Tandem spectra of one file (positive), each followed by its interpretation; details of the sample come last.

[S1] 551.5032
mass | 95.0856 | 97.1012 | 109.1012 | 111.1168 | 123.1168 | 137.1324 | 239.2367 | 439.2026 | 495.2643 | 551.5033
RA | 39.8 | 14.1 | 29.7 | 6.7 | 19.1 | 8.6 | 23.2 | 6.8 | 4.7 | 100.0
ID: Peaks explained: 239.2367 C16H31O+, 123.1168 C9H15+, 109.1012 C8H13+, 95.0856 C7H11+. Ion formula C35H67O4+; adduct and structure open. Confidence 1.00. RT = 50.2 min

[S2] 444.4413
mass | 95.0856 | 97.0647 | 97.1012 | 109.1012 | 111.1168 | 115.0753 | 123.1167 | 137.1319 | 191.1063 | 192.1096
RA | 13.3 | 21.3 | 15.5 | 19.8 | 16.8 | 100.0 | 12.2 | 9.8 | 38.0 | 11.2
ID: By mass alone: 137.1319 C10H17+, 123.1167 C9H15+, 111.1168 C8H15+, 109.1012 C8H13+, 97.1012 C7H13+, 95.0856 C7H11+. Candidate ion formulas, none certain: C27H58NO3+ (81% of fragment height). The first would be C27H57NO3 as [M+H]+. RT = 50.3 min

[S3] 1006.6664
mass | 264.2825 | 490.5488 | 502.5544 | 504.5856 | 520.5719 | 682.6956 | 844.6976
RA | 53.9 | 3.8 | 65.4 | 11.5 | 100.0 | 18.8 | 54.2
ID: Ion formula C52H96NO17+; adduct and structure open. This scan alone may not settle the call. Much of the strong signal is not assigned to this ion. RT = 51.1 min

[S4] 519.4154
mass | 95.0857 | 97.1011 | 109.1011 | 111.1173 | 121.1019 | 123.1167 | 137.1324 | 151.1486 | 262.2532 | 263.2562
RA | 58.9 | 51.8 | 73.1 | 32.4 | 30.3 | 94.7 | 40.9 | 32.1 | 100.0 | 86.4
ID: By mass alone: 151.1486 C11H19+, 137.1324 C10H17+, 123.1167 C9H15+, 121.1019 C9H13+, 111.1173 C8H15+, 109.1011 C8H13+, 97.1011 C7H13+, 95.0857 C7H11+. RT = 50.8 min

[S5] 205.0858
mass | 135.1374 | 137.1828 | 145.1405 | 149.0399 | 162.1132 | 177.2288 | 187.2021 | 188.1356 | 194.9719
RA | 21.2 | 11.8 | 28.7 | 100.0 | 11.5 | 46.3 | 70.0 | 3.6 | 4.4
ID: Likely formula C12H12O3 ([M+H]+, ion C12H13O3+). Much of the strong signal is not assigned to this ion. RT = 50.5 min

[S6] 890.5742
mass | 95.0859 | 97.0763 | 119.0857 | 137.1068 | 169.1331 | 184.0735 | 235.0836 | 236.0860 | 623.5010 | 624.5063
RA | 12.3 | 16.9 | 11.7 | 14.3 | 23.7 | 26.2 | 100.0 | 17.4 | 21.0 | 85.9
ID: By mass alone: 137.1068 C8H13N2+, 119.0857 C9H11+, 97.0763 C5H9N2+, 95.0859 C7H11+. RT = 50.0 min

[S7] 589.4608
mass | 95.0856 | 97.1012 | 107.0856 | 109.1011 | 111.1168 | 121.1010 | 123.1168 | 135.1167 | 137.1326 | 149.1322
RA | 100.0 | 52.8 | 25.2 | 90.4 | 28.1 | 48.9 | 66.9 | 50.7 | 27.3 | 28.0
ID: By mass alone: 149.1322 C11H17+, 135.1167 C10H15+, 123.1168 C9H15+, 121.1010 C9H13+, 111.1168 C8H15+, 109.1011 C8H13+, 97.1012 C7H13+, 95.0856 C7H11+. Candidate ion formulas, none certain: C40H61O3+ (96% of fragment height); C33H66O6P+ (96% of fragment height). RT = 50.9 min

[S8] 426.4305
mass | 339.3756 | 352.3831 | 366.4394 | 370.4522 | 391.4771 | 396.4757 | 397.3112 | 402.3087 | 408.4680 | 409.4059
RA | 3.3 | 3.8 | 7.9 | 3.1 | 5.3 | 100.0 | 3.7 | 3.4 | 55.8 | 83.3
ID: Mass differences fit NH3 to 409.4059. Ion formula C27H56NO2+; adduct and structure open. Much of the strong signal is not assigned to this ion. RT = 51.3 min

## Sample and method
Species: Homo sapiens
MS platform: LTQ Orbitrap Velos
Study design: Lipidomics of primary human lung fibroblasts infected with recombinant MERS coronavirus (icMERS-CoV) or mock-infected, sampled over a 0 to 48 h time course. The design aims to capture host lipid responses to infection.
Preparation in this study: MPLEx chloroform/methanol extraction of cells, lipid (organic) phase dried; LC-MS/MS lipidomics in positive mode on a C18 HSS T3 column, LTQ Orbitrap Velos.
Material: primary lung fibroblasts
Method: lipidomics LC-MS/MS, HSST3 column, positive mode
Time: 36 h
Treatment: mock infection (control)
Study: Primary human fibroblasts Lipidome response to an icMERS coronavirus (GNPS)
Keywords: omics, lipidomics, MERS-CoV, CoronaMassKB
